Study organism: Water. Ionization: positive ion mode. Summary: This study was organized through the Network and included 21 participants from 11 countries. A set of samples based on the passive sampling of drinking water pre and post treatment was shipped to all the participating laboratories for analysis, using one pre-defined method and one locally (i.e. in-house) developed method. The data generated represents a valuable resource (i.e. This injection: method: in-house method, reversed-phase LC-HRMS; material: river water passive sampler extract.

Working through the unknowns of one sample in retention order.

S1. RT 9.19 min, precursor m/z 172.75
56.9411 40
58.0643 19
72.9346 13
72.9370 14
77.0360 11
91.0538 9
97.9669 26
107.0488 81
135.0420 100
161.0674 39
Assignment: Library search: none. No confident formula.

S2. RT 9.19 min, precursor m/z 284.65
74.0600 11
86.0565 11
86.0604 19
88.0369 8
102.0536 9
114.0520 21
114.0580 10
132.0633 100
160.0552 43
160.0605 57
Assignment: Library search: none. No confident formula. Small ions: 74.0600 C3H8NO+.

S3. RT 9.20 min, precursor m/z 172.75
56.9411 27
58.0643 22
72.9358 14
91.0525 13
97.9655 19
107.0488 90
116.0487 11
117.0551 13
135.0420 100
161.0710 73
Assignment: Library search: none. No confident formula.

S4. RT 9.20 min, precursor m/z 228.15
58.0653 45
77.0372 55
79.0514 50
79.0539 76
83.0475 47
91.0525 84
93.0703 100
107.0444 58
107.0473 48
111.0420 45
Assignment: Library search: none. No confident formula. Small ions: 93.0703 C7H9+, 79.0539 C6H7+, 58.0653 C3H8N+.

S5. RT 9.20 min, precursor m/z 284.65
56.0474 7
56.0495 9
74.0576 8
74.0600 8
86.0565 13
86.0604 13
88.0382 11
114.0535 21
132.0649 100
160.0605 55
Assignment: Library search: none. No confident formula. Small ions: 74.0600 C3H8NO+, 56.0495 C3H6N+.

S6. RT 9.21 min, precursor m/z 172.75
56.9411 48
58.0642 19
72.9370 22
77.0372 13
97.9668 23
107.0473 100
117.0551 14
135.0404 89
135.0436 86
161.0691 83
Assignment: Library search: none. No confident formula.

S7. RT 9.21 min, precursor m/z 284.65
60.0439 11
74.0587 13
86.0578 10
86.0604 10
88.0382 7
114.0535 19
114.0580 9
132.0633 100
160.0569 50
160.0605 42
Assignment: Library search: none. No confident formula.

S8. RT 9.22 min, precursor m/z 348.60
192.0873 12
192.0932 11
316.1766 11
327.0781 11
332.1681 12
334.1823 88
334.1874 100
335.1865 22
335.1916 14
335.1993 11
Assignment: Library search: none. No confident formula.

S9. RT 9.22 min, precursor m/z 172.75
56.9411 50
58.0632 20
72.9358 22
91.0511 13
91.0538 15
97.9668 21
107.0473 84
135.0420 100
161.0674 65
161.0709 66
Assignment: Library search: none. No confident formula.

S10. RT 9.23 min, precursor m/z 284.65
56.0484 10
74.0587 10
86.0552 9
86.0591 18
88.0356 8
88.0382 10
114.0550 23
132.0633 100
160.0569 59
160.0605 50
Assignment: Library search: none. No confident formula.

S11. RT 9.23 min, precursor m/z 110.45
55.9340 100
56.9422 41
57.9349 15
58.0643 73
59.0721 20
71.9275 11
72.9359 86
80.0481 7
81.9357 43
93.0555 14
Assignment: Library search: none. No confident formula.

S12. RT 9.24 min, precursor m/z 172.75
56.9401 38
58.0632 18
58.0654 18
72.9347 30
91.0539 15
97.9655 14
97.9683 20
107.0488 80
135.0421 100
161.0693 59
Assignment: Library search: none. No confident formula.

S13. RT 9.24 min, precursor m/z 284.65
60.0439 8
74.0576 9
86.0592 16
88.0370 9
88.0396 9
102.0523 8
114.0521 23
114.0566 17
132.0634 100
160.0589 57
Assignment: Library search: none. No confident formula.

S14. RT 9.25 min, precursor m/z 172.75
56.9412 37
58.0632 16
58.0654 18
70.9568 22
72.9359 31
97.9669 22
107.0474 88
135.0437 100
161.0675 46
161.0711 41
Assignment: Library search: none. No confident formula.

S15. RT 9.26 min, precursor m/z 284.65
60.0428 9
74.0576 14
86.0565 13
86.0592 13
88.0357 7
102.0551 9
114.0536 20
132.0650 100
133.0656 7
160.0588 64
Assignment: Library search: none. No confident formula.

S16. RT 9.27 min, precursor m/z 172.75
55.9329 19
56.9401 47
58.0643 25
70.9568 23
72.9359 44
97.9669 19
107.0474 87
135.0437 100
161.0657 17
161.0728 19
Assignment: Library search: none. No confident formula.

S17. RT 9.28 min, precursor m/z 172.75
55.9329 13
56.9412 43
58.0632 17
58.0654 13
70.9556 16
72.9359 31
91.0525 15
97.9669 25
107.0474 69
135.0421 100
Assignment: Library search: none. No confident formula.

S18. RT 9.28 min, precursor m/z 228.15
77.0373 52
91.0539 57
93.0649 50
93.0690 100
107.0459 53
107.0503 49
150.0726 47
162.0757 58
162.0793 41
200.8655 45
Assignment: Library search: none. No confident formula. Small ions: 91.0539 C7H7+. Often a marker: 91.0539 (benzyl or tropylium); isomers are possible.

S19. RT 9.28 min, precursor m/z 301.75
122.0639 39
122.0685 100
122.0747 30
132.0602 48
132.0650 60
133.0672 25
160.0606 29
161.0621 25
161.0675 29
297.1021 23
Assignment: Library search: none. No confident formula.

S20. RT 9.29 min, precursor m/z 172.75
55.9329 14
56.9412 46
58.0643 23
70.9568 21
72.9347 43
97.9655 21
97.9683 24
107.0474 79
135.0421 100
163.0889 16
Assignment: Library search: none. No confident formula.

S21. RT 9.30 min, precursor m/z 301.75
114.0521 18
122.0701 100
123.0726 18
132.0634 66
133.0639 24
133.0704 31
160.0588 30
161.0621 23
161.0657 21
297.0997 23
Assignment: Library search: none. No confident formula.

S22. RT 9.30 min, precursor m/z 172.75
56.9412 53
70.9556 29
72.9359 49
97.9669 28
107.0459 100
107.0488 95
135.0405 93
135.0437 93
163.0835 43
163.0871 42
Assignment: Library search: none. No confident formula.

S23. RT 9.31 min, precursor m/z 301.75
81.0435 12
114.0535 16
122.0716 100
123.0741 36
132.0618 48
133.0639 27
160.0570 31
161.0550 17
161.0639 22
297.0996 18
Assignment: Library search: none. No confident formula.

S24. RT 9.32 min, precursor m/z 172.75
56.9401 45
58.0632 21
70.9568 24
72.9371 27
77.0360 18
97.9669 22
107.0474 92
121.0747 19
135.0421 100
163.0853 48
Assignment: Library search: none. No confident formula.

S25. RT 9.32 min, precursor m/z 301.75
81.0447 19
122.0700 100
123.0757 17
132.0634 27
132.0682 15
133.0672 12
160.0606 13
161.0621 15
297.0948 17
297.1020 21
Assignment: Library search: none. No confident formula. Small ions: 81.0447 C4H5N2+.

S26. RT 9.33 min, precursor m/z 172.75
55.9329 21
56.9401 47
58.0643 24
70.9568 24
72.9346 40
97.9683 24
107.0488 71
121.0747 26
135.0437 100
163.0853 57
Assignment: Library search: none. No confident formula.

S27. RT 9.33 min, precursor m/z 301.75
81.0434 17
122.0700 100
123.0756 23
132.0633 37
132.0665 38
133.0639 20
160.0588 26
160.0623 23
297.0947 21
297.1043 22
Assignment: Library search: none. No confident formula.

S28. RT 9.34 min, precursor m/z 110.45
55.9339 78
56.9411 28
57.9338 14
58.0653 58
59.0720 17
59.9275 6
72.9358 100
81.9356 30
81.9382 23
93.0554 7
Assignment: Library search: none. No confident formula.

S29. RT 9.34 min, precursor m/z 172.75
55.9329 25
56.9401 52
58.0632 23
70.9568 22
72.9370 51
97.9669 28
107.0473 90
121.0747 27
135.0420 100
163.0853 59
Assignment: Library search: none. No confident formula.

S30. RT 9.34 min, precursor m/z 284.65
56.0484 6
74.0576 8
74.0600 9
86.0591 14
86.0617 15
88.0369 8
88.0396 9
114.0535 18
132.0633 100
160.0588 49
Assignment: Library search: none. No confident formula. Small ions: 74.0600 C3H8NO+.

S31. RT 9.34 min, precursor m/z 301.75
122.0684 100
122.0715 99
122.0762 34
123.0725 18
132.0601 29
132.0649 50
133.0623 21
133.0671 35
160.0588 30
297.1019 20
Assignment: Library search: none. No confident formula.

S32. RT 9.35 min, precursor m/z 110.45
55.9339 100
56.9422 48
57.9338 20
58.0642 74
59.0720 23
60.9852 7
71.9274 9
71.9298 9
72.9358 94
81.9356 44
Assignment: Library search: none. No confident formula.

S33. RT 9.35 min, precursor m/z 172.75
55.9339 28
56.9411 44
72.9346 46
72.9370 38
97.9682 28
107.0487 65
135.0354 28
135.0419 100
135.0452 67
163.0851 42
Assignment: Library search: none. No confident formula.

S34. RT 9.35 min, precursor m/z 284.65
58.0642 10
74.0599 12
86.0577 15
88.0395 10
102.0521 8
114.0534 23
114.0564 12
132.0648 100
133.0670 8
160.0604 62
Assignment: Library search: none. No confident formula. Small ions: 74.0599 C3H8NO+.
